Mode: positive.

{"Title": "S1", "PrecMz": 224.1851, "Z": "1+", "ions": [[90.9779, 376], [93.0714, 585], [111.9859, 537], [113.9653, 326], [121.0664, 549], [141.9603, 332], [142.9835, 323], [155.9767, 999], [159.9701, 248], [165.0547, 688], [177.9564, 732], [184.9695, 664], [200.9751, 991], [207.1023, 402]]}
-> Best ion formula, uncertain: C10H26NO4+. This spectrum alone may not be enough to confirm it. Some main peaks are unassigned, so the spectrum may be mixed. Observed at 1.5 min.

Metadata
Listed for the study as a whole: Homo sapiens, environmental samples
Mass spectrometer: Orbitrap (Q-Exactive)
Preparation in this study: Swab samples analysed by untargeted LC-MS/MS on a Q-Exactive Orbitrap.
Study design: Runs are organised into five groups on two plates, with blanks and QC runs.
Sample metadata: material: swab
